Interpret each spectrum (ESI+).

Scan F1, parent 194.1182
x = 58.0657, relInt = 17, label = C3H8N+ (loss of C8H8O2); x = 84.9377, relInt = 2; x = 89.0599, relInt = 11; x = 107.0494, relInt = 4, label = C7H7O+ (loss of C4H9NO); x = 107.0859, relInt = 4, label = C8H11+ (loss of C3H5NO2); x = 109.9590, relInt = 3; x = 125.9645, relInt = 3; x = 126.9724, relInt = 4; x = 130.0173, relInt = 12; x = 131.9513, relInt = 5; x = 133.0863, relInt = 4; x = 135.0445, relInt = 48, label = C8H7O2+ (loss of C3H9N); x = 135.1173, relInt = 18, label = C10H15+ (loss of CHNO2); x = 136.0478, relInt = 5; x = 149.0605, relInt = 3, label = C9H9O2+ (loss of C2H7N); x = 149.9620, relInt = 3; x = 172.9779, relInt = 6; x = 194.1183, relInt = 100, label = precursor
Identity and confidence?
Best ion formula, uncertain: C11H16NO2+. Estimated probability 0.62. Observed at 4.3 min.
Candidates, with the chance of each: (3-carboxyphenyl)methyl-trimethylazanium, C[N+](C)(C)Cc1cccc(C(=O)O)c1 as [M]+, p=34% | (4-carboxyphenyl)methyl-trimethylazanium, C[N+](C)(C)Cc1ccc(C(=O)O)cc1 as [M]+, p=12% | 1,3-Benzodioxolylbutanamine, CCC(N)Cc1ccc2c(c1)OCO2 as [M+H]+, p=5% | none of these, p=49%

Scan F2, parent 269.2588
x = 55.0548, relInt = 7, label = C4H7+; x = 57.0704, relInt = 10, label = C4H9+; x = 60.0449, relInt = 7, label = C2H6NO+; x = 61.0401, relInt = 16; x = 69.0703, relInt = 17, label = C5H9+; x = 71.0859, relInt = 7, label = C5H11+ (loss of C11H22N2O); x = 73.0400, relInt = 95, label = C2H5N2O+ (loss of C14H28); x = 75.0555, relInt = 4, label = C2H7N2O+ (loss of C14H26); x = 80.9481, relInt = 8; x = 83.0858, relInt = 26, label = C6H11+ (loss of C10H22N2O); x = 85.1014, relInt = 5, label = C6H13+ (loss of C10H20N2O); x = 86.0966, relInt = 4, label = C5H12N+ (loss of C11H21NO); x = 97.1014, relInt = 20, label = C7H13+ (loss of C9H20N2O); x = 111.1169, relInt = 10, label = C8H15+ (loss of C8H18N2O); x = 135.0033, relInt = 8; x = 226.2530, relInt = 14, label = C15H32N+ (loss of HNCO); x = 227.2560, relInt = 4; x = 269.2589, relInt = 100, label = precursor
Which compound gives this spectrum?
Ion C16H33N2O+, likely [M+H]+ of C16H32N2O; structure open. Estimated probability 0.80. Observed at 4.7 min.

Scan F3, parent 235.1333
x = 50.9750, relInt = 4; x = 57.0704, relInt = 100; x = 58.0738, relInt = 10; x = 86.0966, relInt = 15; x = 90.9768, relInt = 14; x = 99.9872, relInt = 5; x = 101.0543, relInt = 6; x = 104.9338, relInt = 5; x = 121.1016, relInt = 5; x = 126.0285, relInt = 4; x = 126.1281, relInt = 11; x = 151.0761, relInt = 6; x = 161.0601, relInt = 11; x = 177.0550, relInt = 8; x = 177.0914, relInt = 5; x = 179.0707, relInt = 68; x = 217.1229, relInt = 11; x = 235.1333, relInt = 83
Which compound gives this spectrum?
Losses from the precursor: H2O to 217.1229, C4H8 to 179.0707. Small ions: 151.0761 C9H11O2+, 126.1281 C8H16N+, 121.1016 C9H13+, 86.0966 C5H12N+, 57.0704 C4H9+. Commonly read as 86.0966 (leucine or isoleucine immonium), though other structures fit. Formula: undetermined. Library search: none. Observed at 4.7 min.

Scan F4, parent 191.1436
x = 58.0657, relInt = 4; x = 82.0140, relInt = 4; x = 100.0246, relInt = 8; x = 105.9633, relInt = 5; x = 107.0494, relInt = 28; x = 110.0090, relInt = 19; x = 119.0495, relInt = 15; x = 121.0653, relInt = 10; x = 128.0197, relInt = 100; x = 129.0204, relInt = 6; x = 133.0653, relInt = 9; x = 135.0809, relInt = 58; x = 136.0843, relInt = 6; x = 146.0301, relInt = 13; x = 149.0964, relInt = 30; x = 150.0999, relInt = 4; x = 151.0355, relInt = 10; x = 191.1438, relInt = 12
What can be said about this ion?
Best ion formula, uncertain: C13H19O+. This spectrum alone may not be enough to confirm it. Observed at 4.7 min.

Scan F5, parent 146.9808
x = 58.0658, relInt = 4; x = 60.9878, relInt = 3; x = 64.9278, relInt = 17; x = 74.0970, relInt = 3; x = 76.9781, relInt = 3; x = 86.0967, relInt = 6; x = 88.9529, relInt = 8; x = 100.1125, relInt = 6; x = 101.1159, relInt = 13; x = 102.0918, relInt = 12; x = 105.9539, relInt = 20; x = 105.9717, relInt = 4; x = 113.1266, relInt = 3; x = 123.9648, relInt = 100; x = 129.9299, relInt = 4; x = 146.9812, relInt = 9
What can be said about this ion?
Likely inorganic or metal-containing ion. Estimated probability 0.80. Observed at 4.4 min.

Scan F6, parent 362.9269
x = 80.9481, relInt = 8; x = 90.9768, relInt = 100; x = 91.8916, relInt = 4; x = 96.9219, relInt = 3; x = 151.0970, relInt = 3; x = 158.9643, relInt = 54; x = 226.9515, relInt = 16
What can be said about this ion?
Likely inorganic or metal-containing ion. Estimated probability 0.80. Observed at 4.8 min.

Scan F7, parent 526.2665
x = 85.0286, relInt = 11, label = C4H5O2+; x = 113.0236, relInt = 6, label = C5H5O3+; x = 131.0343, relInt = 4, label = C5H7O4+; x = 141.0187, relInt = 46, label = C6H5O4+; x = 159.0290, relInt = 6, label = C6H7O5+; x = 163.0755, relInt = 6, label = C10H11O2+; x = 165.0915, relInt = 6, label = C10H13O2+; x = 191.1072, relInt = 49, label = C12H15O2+; x = 192.1106, relInt = 5; x = 205.1228, relInt = 46, label = C13H17O2+; x = 206.1261, relInt = 5; x = 217.1224, relInt = 12, label = C14H17O2+; x = 245.1540, relInt = 24, label = C16H21O2+; x = 285.1852, relInt = 4, label = C19H25O2+; x = 287.2009, relInt = 100, label = C19H27O2+; x = 288.2043, relInt = 24; x = 463.2332, relInt = 33, label = C25H35O8+ (loss of CH5NO2); x = 464.2379, relInt = 9
Best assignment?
Ion C26H40NO10+, likely [M+NH4]+ of C26H36O10; structure open. Class: Prenol lipids. Estimated probability 0.88. Observed at 4.5 min.

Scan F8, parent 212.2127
x = 57.0704, relInt = 14, label = C4H9+ (loss of C8H17N3); x = 70.0655, relInt = 18, label = C4H8N+ (loss of C8H18N2); x = 72.0812, relInt = 32, label = C4H10N+ (loss of C8H16N2); x = 73.0401, relInt = 19; x = 82.9452, relInt = 23; x = 83.0858, relInt = 24, label = C6H11+ (loss of C6H15N3); x = 88.0759, relInt = 27; x = 88.9528, relInt = 16; x = 96.0810, relInt = 43, label = C6H10N+ (loss of C6H16N2); x = 97.1015, relInt = 18, label = C7H13+ (loss of C5H13N3); x = 98.0966, relInt = 42, label = C6H12N+ (loss of C6H14N2); x = 100.1122, relInt = 43, label = C6H14N+ (loss of C6H12N2); x = 126.1281, relInt = 74, label = C8H16N+ (loss of C4H10N2); x = 141.1390, relInt = 88, label = C8H17N2+ (loss of C4H9N); x = 167.1547, relInt = 62, label = C10H19N2+ (loss of C2H7N); x = 169.1703, relInt = 26, label = C10H21N2+ (loss of C2H5N); x = 170.1543, relInt = 26; x = 212.2126, relInt = 100, label = precursor
Annotation?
Ion C12H26N3+, likely [M+H]+ of C12H25N3; structure open. Estimated probability 0.86. Observed at 4.6 min.

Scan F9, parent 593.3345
x = 91.8917, relInt = 4; x = 124.0761, relInt = 10, label = C7H10NO+; x = 180.1023, relInt = 100, label = C10H14NO2+; x = 180.1607, relInt = 4; x = 181.1057, relInt = 13; x = 214.7939, relInt = 4; x = 302.0254, relInt = 4; x = 303.1706, relInt = 55, label = C17H23N2O3+; x = 304.1737, relInt = 9; x = 326.3017, relInt = 3; x = 343.1640, relInt = 5; x = 412.0331, relInt = 4; x = 430.7168, relInt = 4; x = 471.7462, relInt = 4; x = 501.1508, relInt = 4
Best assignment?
Tentatively Urobilinogen, CCC1=C(C)C(Cc2[nH]c(Cc3[nH]c(CC4NC(=O)C(C)=C4CC)c(C)c3CCC(=O)O)c(CCC(=O)O)c2C)NC1=O (C33H44N4O6, [M+H]+). Class: Tetrapyrroles and derivatives. Estimated probability 0.62. Observed at 4.5 min.
Candidates for C33H44N4O6 [M+H]+, with the chance of each: Urobilinogen, CCC1=C(C)C(Cc2[nH]c(Cc3[nH]c(CC4NC(=O)C(C)=C4CC)c(C)c3CCC(=O)O)c(CCC(=O)O)c2C)NC1=O, p=62% | CCC1=C(C)C(Cc2[nH]c(Cc3[nH]c(CC4NC(=O)C(CC)=C4C)c(C)c3CCC(=O)O)c(CCC(=O)O)c2C)NC1=O, p=6% | none of these, p=32%

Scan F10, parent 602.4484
x = 55.0548, relInt = 14, label = C4H7+; x = 57.0704, relInt = 26, label = C4H9+; x = 59.0497, relInt = 65, label = C3H7O+; x = 69.0704, relInt = 8, label = C5H9+; x = 83.0857, relInt = 8, label = C6H11+; x = 89.0599, relInt = 100, label = C4H9O2+; x = 91.8908, relInt = 8; x = 101.0963, relInt = 37, label = C6H13O+; x = 103.0755, relInt = 24, label = C5H11O2+; x = 131.1072, relInt = 14, label = C7H15O2+; x = 133.0864, relInt = 8, label = C6H13O3+; x = 145.1229, relInt = 33, label = C8H17O2+; x = 159.1380, relInt = 20, label = C9H19O2+; x = 189.1492, relInt = 14, label = C10H21O3+; x = 203.1649, relInt = 11, label = C11H23O3+; x = 255.8912, relInt = 8; x = 262.9231, relInt = 19; x = 335.0848, relInt = 43
What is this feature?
[M+NH4]+ of C29H60O11; a weak lead is CCCCCOCCOCCOCCOCCOCCOCCOCCOCCOCCOCCOCCCC or something close to it. Class: Organooxygen compounds. Estimated probability 0.51. Observed at 4.6 min.

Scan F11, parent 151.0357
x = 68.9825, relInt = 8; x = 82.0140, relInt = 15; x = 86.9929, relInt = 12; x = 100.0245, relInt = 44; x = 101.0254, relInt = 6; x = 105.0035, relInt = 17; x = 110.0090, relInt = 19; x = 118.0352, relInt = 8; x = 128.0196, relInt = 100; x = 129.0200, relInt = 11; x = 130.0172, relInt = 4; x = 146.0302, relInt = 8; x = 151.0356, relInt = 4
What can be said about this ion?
Reads as magnesium adduct ion (MgC5H7N2O2+). Estimated probability 0.79. Observed at 4.5 min.

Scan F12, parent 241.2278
x = 55.0548, relInt = 12, label = C4H7+ (loss of C10H22N2O); x = 57.0705, relInt = 11, label = C4H9+ (loss of C10H20N2O); x = 61.0402, relInt = 10; x = 69.0704, relInt = 18, label = C5H9+ (loss of C9H20N2O); x = 71.0860, relInt = 7, label = C5H11+ (loss of C9H18N2O); x = 73.0400, relInt = 61, label = C2H5N2O+ (loss of C12H24); x = 83.0857, relInt = 25, label = C6H11+ (loss of C8H18N2O); x = 95.0857, relInt = 7, label = C7H11+ (loss of C7H18N2O); x = 97.1014, relInt = 20, label = C7H13+ (loss of C7H16N2O); x = 100.1123, relInt = 18, label = C6H14N+ (loss of C8H15NO); x = 106.9507, relInt = 7; x = 111.1171, relInt = 6, label = C8H15+ (loss of C6H14N2O); x = 121.1018, relInt = 4, label = C9H13+ (loss of C5H16N2O); x = 159.9695, relInt = 6; x = 198.2224, relInt = 36, label = C13H28N+ (loss of HNCO); x = 199.2254, relInt = 9; x = 226.0818, relInt = 22; x = 241.2278, relInt = 100, label = precursor
What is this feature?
Ion C14H29N2O+, likely [M+H]+ of C14H28N2O; structure open. Estimated probability 0.88. Observed at 4.5 min.
Candidates for C14H28N2O [M+H]+, with the chance of each: 5,5-dipentyl-1,3-diazinan-2-one, CCCCCC1(CCCCC)CNC(=O)NC1, p=8% | 4-undecylimidazolidin-2-one, CCCCCCCCCCCC1CNC(=O)N1, p=8% | none of these, p=84%

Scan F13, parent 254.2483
x = 55.0548, relInt = 12, label = C4H7+ (loss of C12H25NO); x = 57.0704, relInt = 20, label = C4H9+ (loss of C12H23NO); x = 60.0450, relInt = 18, label = C2H6NO+ (loss of C14H26); x = 69.0703, relInt = 58, label = C5H9+ (loss of C11H23NO); x = 71.0859, relInt = 9, label = C5H11+ (loss of C11H21NO); x = 81.0702, relInt = 10, label = C6H9+ (loss of C10H23NO); x = 83.0858, relInt = 38, label = C6H11+ (loss of C10H21NO); x = 91.8925, relInt = 13; x = 95.0855, relInt = 10, label = C7H11+ (loss of C9H21NO); x = 97.1014, relInt = 26, label = C7H13+ (loss of C9H19NO); x = 109.1014, relInt = 10, label = C8H13+ (loss of C8H19NO); x = 111.1170, relInt = 23, label = C8H15+ (loss of C8H17NO); x = 121.1014, relInt = 16, label = C9H13+ (loss of C7H19NO); x = 204.9337, relInt = 12; x = 212.2378, relInt = 68, label = C14H30N+ (loss of C2H2O); x = 214.9176, relInt = 11; x = 232.9288, relInt = 15; x = 254.2482, relInt = 100, label = precursor
Which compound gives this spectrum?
Ion C16H32NO+, likely [M+H]+ of C16H31NO; structure open. Estimated probability 0.87. Observed at 4.4 min.
Candidates for C16H31NO [M+H]+, with the chance of each: N-[(E)-tetradec-2-enyl]acetamide, CCCCCCCCCCCC=CCNC(C)=O, p=22% | none of these, p=78%

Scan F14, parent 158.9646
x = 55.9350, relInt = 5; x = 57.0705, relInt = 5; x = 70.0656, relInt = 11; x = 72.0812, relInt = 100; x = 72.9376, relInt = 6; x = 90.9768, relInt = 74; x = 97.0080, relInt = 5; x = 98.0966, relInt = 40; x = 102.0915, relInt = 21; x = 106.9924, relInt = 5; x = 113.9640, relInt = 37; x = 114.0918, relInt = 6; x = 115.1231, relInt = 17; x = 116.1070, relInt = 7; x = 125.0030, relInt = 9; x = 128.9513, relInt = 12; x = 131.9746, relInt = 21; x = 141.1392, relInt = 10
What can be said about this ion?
Likely inorganic or metal-containing ion. This scan alone may not settle the call. Estimated probability 0.78. Observed at 4.5 min.

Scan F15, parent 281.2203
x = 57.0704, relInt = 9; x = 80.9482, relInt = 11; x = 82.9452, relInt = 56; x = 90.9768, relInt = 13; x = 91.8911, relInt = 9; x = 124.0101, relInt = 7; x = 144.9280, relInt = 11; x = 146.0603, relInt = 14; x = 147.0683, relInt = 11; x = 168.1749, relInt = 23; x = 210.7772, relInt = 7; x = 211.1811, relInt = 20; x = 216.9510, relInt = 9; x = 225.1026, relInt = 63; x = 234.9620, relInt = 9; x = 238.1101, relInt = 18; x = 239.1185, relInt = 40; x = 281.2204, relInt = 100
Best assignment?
The ion is C14H30N2NaO2+. This ion alone may not settle the call. Observed at 4.5 min.

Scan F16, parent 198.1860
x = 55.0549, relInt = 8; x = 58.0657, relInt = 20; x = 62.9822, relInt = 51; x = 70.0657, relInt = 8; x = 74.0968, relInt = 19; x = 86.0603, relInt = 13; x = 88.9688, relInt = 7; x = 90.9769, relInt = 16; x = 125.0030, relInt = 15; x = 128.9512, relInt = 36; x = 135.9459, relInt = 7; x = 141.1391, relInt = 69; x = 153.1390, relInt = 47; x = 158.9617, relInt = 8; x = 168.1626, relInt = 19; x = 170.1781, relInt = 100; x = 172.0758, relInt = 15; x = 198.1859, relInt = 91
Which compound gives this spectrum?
Small ions: 153.1390 C9H17N2+, 141.1391 C8H17N2+, 86.0603 C4H8NO+, 74.0968 C4H12N+, 70.0657 C4H8N+, 58.0657 C3H8N+. Formula: undetermined. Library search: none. Observed at 4.8 min.

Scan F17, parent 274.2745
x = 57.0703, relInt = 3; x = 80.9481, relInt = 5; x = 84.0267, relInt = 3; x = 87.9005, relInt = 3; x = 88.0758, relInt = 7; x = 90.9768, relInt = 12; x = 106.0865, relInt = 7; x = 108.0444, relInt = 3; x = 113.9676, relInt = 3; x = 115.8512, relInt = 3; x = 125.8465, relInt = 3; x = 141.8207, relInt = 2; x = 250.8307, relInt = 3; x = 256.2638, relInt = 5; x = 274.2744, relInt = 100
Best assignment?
The ion is C16H36NO2+. Observed at 4.8 min.

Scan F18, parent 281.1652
x = 82.9452, relInt = 19; x = 90.9767, relInt = 5; x = 135.0811, relInt = 4, label = C9H11O+ (loss of C9H10N2); x = 146.0606, relInt = 14, label = C9H8NO+ (loss of C9H13N); x = 147.0683, relInt = 11, label = C9H9NO+•; x = 168.1752, relInt = 4; x = 174.0918, relInt = 8, label = C11H12NO+ (loss of C7H9N); x = 188.1074, relInt = 11, label = C12H14NO+ (loss of C6H7N); x = 189.1152, relInt = 10, label = C12H15NO+•; x = 216.9511, relInt = 10; x = 224.0947, relInt = 6; x = 225.1026, relInt = 71, label = C14H13N2O+ (loss of C4H8); x = 226.1059, relInt = 12; x = 234.9613, relInt = 5; x = 238.1105, relInt = 23, label = C15H14N2O+•; x = 239.1183, relInt = 43, label = C15H15N2O+ (loss of C3H6); x = 240.1225, relInt = 4; x = 281.1652, relInt = 100, label = precursor
Which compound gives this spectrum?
Best ion formula, uncertain: C18H21N2O+. Estimated probability 0.73. Observed at 4.5 min.

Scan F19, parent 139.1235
x = 56.9428, relInt = 2; x = 56.9654, relInt = 6; x = 70.0656, relInt = 6, label = C4H8N+ (loss of C4H7N); x = 72.0812, relInt = 2, label = C4H10N+ (loss of C4H5N); x = 72.9376, relInt = 4; x = 74.0968, relInt = 16, label = C4H12N+ (loss of C4H3N); x = 96.0809, relInt = 4, label = C6H10N+ (loss of C2H5N); x = 97.0763, relInt = 8, label = C5H9N2+ (loss of C3H6); x = 98.0966, relInt = 12, label = C6H12N+ (loss of C2H3N); x = 111.0557, relInt = 2; x = 111.0920, relInt = 5, label = C6H11N2+ (loss of C2H4); x = 111.9687, relInt = 7; x = 112.0998, relInt = 2; x = 113.9640, relInt = 8; x = 116.9720, relInt = 4; x = 125.1077, relInt = 2, label = C7H13N2+ (loss of CH2); x = 131.9744, relInt = 3; x = 139.1235, relInt = 100, label = precursor
Annotation?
Best ion formula, uncertain: C8H15N2+. This spectrum alone may not be enough to confirm it. Estimated probability 0.83. Observed at 4.6 min.

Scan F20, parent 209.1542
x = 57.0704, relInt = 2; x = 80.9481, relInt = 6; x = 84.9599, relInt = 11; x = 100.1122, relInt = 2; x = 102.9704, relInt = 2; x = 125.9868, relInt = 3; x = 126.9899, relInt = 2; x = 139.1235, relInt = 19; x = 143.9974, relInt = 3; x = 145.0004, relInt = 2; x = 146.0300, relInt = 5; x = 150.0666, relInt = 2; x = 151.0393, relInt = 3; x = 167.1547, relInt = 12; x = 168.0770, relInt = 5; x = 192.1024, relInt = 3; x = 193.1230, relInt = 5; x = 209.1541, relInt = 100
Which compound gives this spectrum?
Best ion formula, uncertain: C13H21O2+. This ion alone may not settle the call. Observed at 4.5 min.

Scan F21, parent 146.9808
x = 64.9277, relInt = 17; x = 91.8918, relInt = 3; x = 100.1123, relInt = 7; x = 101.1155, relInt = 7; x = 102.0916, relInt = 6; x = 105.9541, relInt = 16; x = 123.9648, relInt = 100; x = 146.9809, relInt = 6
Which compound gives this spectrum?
Likely inorganic or metal-containing ion. Estimated probability 0.80. Observed at 4.7 min.

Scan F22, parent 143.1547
x = 58.0656, relInt = 3; x = 62.9295, relInt = 4; x = 70.0130, relInt = 5; x = 72.0812, relInt = 37, label = C4H10N+ (loss of C4H9N); x = 79.0182, relInt = 13; x = 84.9599, relInt = 49; x = 85.0762, relInt = 8, label = C4H9N2+ (loss of C4H10); x = 86.0966, relInt = 4, label = C5H12N+ (loss of C3H7N); x = 88.0233, relInt = 5; x = 98.0966, relInt = 4; x = 100.1122, relInt = 100, label = C6H14N+ (loss of C2H5N); x = 101.1156, relInt = 5; x = 102.9704, relInt = 6; x = 103.9558, relInt = 8; x = 114.1155, relInt = 93; x = 115.1189, relInt = 6; x = 121.9665, relInt = 37; x = 143.1547, relInt = 17, label = precursor
What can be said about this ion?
Ion C8H19N2+, likely [M+H]+ of C8H18N2; structure open. Estimated probability 0.74. Observed at 4.6 min.

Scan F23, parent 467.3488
x = 64.9779, relInt = 16; x = 76.0395, relInt = 13, label = C2H6NO2+; x = 80.9481, relInt = 10; x = 90.9767, relInt = 10; x = 91.8916, relInt = 11; x = 128.9542, relInt = 12; x = 147.1173, relInt = 12, label = C11H15+; x = 158.0818, relInt = 16, label = C7H12NO3+; x = 194.9363, relInt = 10; x = 201.1647, relInt = 8, label = C15H21+; x = 252.1603, relInt = 8, label = C14H22NO3+; x = 262.9232, relInt = 13; x = 321.2586, relInt = 10, label = C24H33+ (loss of C2H14N2O5); x = 339.2695, relInt = 23, label = C24H35O+ (loss of C2H12N2O4); x = 414.3013, relInt = 100, label = C26H40NO3+ (loss of 2 H2O + NH3); x = 415.3037, relInt = 22; x = 432.3113, relInt = 9, label = C26H42NO4+ (loss of H2O + NH3); x = 433.3161, relInt = 8
What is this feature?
[M+NH4]+ of C26H43NO5; probably Glycoursodeoxycholic acid, CC(CCC(=O)NCC(=O)O)C1CCC2C3C(O)CC4CC(O)CCC4(C)C3CCC12C or a near isomer. Class: Steroids and steroid derivatives. Estimated probability 0.81. Observed at 4.4 min.
Candidates for C26H43NO5 [M+NH4]+, with the chance of each: glycodeoxycholic acid, CC(CCC(=O)NCC(=O)O)C1CCC2C3CCC4CC(O)CCC4(C)C3CC(O)C12C, p=30% | Glycoursodeoxycholic acid, CC(CCC(=O)NCC(=O)O)C1CCC2C3C(O)CC4CC(O)CCC4(C)C3CCC12C, p=12% | Glycohyodeoxycholic acid, CC(CCC(=O)NCC(=O)O)C1CCC2C3CC(O)C4CC(O)CCC4(C)C3CCC12C, p=7% | none of these, p=51%

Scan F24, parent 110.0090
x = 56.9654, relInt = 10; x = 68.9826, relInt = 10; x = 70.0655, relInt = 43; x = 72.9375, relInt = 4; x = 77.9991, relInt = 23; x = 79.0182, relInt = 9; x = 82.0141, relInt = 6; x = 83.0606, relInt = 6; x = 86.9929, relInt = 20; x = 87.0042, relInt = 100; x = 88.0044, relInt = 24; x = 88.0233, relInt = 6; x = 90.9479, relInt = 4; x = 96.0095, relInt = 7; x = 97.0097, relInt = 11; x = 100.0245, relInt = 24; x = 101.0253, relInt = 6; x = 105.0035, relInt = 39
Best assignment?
Reads as magnesium adduct ion (MgC3H4NO2+). Estimated probability 0.94. Observed at 4.7 min.

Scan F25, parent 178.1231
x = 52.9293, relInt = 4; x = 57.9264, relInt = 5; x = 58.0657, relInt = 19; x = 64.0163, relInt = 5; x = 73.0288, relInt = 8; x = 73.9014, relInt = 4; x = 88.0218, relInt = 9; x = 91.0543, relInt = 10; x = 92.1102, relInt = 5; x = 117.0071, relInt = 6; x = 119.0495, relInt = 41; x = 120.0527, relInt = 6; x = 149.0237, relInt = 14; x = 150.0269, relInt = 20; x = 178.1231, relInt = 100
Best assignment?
Best ion formula, uncertain: C11H16NO+. Observed at 4.4 min.

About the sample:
Sample origin: Homo sapiens
Acquired on: Q Exactive
Material: serum
Dataset: U19 T1000 Serum Untargeted Metabolomics
MassIVE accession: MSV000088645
